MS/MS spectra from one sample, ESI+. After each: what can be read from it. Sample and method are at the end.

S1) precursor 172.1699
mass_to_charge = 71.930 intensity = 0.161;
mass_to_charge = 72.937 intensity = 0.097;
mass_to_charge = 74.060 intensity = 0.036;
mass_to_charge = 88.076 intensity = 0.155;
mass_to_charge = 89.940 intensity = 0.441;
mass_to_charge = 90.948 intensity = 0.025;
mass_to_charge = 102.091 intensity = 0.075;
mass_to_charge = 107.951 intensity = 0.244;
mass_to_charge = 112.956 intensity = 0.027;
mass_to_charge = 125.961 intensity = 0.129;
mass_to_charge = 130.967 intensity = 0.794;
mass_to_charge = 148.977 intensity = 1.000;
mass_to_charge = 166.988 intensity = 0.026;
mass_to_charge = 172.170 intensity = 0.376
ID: Ion C10H22NO+, likely [M+H]+ of C10H21NO; structure open. Some main peaks are unassigned, so the spectrum may be mixed. Eluted at 307 s.

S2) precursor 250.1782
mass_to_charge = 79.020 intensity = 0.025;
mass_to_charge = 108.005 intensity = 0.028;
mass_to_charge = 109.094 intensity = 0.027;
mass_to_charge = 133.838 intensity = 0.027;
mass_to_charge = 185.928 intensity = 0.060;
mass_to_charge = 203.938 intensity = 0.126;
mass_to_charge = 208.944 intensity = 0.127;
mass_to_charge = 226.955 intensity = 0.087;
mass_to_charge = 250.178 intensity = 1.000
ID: Reads as inorganic or metal-containing ion. Estimated probability 0.80. Eluted at 325 s.

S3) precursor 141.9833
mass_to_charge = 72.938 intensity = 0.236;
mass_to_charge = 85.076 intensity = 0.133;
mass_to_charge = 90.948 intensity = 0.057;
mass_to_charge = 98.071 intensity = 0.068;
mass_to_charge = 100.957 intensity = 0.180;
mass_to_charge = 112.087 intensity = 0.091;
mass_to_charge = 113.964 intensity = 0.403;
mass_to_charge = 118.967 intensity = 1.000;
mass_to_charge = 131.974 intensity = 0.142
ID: Reads as inorganic or metal-containing ion. Estimated probability 0.80. Eluted at 336 s.

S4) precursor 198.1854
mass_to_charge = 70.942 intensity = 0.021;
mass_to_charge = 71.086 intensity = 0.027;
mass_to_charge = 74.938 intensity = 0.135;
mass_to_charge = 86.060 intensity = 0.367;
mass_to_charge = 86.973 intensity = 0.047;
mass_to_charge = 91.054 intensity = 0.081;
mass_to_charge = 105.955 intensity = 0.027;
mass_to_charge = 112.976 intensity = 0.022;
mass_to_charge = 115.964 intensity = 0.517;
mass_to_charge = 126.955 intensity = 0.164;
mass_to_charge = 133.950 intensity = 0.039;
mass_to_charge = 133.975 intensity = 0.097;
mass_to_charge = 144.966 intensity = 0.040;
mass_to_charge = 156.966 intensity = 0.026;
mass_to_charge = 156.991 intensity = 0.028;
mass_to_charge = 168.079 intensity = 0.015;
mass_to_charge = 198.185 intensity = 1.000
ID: Ion formula probably C12H24NO+. The call may need more than this one scan. Eluted at 360 s.

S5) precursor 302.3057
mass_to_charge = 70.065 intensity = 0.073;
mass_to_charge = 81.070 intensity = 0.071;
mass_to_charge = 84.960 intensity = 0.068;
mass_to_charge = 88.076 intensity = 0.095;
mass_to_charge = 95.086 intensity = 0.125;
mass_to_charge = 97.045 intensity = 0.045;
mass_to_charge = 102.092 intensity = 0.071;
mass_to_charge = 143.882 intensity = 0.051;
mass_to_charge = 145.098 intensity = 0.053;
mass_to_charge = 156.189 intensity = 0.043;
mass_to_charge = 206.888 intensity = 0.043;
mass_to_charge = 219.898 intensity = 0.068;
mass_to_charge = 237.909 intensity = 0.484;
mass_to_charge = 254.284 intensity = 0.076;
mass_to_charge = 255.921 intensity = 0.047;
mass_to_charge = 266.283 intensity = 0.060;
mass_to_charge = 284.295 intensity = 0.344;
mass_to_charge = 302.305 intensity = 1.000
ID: Ion C18H40NO2+, likely [M+H]+ of C18H39NO2; structure open. Estimated probability 0.81. Eluted at 362 s.
Fragment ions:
70.065 = C4H8N+
81.070 = C6H9+
88.076 = C4H10NO+
95.086 = C7H11+
102.092 = C5H12NO+
254.284 = C17H36N+ (CH4O2 lost)
284.295 = C18H38NO+ (H2O lost)
302.305 = C18H40NO2+ (precursor)

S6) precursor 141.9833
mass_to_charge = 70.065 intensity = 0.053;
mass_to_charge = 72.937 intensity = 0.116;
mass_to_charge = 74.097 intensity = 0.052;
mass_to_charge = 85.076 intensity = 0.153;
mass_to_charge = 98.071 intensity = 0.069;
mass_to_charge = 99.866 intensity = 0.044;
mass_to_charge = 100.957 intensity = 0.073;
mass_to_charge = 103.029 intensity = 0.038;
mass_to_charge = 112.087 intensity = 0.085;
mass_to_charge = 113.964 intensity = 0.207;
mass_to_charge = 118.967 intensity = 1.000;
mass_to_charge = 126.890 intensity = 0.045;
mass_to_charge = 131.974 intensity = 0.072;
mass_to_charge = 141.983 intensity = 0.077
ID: Reads as inorganic or metal-containing ion. Estimated probability 0.80. Eluted at 365 s.

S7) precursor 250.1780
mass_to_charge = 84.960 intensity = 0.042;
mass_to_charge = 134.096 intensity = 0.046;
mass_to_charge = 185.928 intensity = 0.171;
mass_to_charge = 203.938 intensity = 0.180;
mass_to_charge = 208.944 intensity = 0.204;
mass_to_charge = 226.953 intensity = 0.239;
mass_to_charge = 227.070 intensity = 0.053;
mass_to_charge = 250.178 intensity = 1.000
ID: Reads as inorganic or metal-containing ion. Estimated probability 0.80. Eluted at 368 s.

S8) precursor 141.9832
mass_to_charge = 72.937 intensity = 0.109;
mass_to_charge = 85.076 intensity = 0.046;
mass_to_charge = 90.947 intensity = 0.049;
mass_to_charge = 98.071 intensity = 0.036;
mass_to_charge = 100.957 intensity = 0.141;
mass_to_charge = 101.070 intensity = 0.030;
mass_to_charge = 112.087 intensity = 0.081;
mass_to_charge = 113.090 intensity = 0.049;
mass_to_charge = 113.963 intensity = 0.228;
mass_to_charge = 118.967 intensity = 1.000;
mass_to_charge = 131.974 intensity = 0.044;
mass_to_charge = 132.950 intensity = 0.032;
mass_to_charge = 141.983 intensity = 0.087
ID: Reads as inorganic or metal-containing ion. Estimated probability 0.80. Eluted at 393 s.

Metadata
Instrument: Q Exactive
Study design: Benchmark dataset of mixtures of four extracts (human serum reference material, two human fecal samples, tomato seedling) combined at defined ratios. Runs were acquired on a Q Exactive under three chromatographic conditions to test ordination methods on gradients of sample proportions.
Method: C18-polar chromatography, positive mode, Q Exactive
Run type: blank
Title: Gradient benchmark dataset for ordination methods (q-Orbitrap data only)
